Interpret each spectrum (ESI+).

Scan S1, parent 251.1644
251.164[633] <C15H23O3+ precursor>, 195.102[999] <C11H15O3+ (C4H8 lost)>, 139.039[126] <C7H7O3+>, 57.070[92] <C4H9+>
Call: Tentatively 3,5-Di-Tert-Butyl-4-Hydroxybenzoic Acid, CC(C)(C)c1cc(C(=O)O)cc(C(C)(C)C)c1O (C15H22O3, [M+H]+). Likely class: Benzene and substituted derivatives. Estimated probability 0.57. tR 16.7 min.
Ranked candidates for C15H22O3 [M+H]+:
3,5-Di-Tert-Butyl-4-Hydroxybenzoic Acid, CC(C)(C)c1cc(C(=O)O)cc(C(C)(C)C)c1O: 0.57
none of these: 0.43

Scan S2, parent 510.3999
392.130[74], 323.155[166], 234.071[50], 221.080[52], 207.065[356],
189.055[203], 184.075[87], 171.067[118], 163.040[93] <C9H7O3+>, 159.812[56],
157.122[928] <C9H17O2+>, 149.023[493] <C8H5O3+>, 133.103[56], 129.132[52], 117.092[177] <C6H13O2+>,
115.076[686] <C6H11O2+>, 113.024[187] <C5H5O3+>, 99.080[500] <C6H11O+>, 97.065[172] <C6H9O+>, 81.070[253] <C6H9+>,
59.049[430] <C3H7O+>, 57.033[999] <C3H5O+>
Call: Best ion formula, uncertain: C26H56NO8+. This scan alone may not settle the call. Estimated probability 0.73. tR 16.7 min.

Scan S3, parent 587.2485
385.093[47] <C20H17O8+>, 341.066[178] <C18H13O7+>, 295.118[140] <C15H19O6+>, 275.128[86] <C16H19O4+>, 255.086[130] <C12H15O6+>,
233.081[51] <C13H13O4+>, 217.086[326] <C13H13O3+>, 207.065[116] <C11H11O4+>, 193.050[350] <C10H9O4+>, 189.055[250] <C11H9O3+>,
150.027[57], 149.023[999] <C8H5O3+>, 133.028[45] <C8H5O2+>, 69.070[41] <C5H9+>
Call: Best ion formula, uncertain: C31H39O11+. Estimated probability 0.81. tR 16.7 min.

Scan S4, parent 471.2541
285.242[966] <C17H33O3+>, 236.150[44], 229.216[45] <C14H29O2+>, 211.206[53] <C14H27O+>, 187.019[171],
149.023[160] <C8H5O3+>, 125.000[505] <C2H6O4P+>, 109.101[68] <C8H13+>, 107.052[189] <C4H11OS+>, 98.984[47] <H4O4P+>,
95.085[91] <C7H11+>, 89.042[999] <C4H9S+>, 85.101[60] <C6H13+>, 81.070[49] <C6H9+>, 74.018[69],
71.085[57] <C5H11+>
Call: Best ion formula, uncertain: C21H44O7PS+. Estimated probability 0.54. tR 16.8 min.

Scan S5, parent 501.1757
385.091[56] <C20H17O8+>, 359.078[52], 341.066[334] <C18H13O7+>, 233.081[89] <C13H13O4+>, 221.045[49] <C11H9O5+>,
207.065[119] <C11H11O4+>, 193.050[235] <C10H9O4+>, 189.055[375] <C11H9O3+>, 171.045[50] <C11H7O2+>, 163.039[83] <C9H7O3+>,
149.023[999] <C8H5O3+>
Call: Ion C26H29O10+, likely [M+H]+ of C26H28O10; structure open. Estimated probability 0.85. tR 16.8 min.

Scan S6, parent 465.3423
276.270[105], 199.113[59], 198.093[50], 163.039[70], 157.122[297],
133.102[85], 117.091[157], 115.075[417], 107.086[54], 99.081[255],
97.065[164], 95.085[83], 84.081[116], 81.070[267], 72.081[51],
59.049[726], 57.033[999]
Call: Small ions: 157.122 C9H17O2+, 117.091 C6H13O2+, 115.075 C6H11O2+, 107.086 C8H11+, 99.081 C6H11O+, 97.065 C6H9O+, 95.085 C7H11+, 84.081 C5H10N+, 81.070 C6H9+, 72.081 C4H10N+, 59.049 C3H7O+, 57.033 C3H5O+. tR 16.9 min.

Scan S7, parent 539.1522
539.152[999] <C26H28NaO11+ precursor>, 453.172[86], 423.111[29], 373.126[83] <C18H22NaO7+>, 367.136[236],
351.146[28], 305.065[66] <C15H13O7+>, 282.103[26], 281.100[420] <C12H18NaO6+>, 258.082[27],
257.079[199] <C13H14NaO4+>, 235.096[66] <C13H15O4+>, 217.085[31], 195.063[132] <C8H12NaO4+>, 184.074[106] <C9H12O4+•>,
171.005[128], 163.038[26] <C9H7O3+>, 149.023[86] <C8H5O3+>, 132.102[60], 104.107[217],
86.096[29], 69.069[31] <C5H9+>
Call: Ion C26H28NaO11+, likely [M+Na]+ of C26H28O11; structure open. This scan alone may not settle the call. Estimated probability 0.78. tR 17.1 min.

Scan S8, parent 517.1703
427.142[64], 415.139[162] <C22H23O8+>, 383.120[50], 283.081[67] <C13H15O7+>, 249.113[55] <C14H17O4+>,
235.097[222] <C13H15O4+>, 217.086[172] <C13H13O3+>, 207.065[101] <C11H11O4+>, 193.050[49] <C10H9O4+>, 163.039[392] <C9H7O3+>,
149.024[999] <C8H5O3+>, 146.982[62], 117.055[405] <C5H9O3+>, 69.070[91] <C5H9+>, 59.049[64] <C3H7O+>
Call: Ion C26H29O11+, likely [M+H]+ of C26H28O11; structure open. Estimated probability 0.85. tR 17.1 min.

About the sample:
Source given for the study: environmental samples
Instrument: Q Exactive
Preparation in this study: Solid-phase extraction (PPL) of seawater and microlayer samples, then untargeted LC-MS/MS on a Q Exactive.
Extract: solid-phase extraction (PPL)
Material: total organic matter
Setting: seaspray mesocosm
Dataset: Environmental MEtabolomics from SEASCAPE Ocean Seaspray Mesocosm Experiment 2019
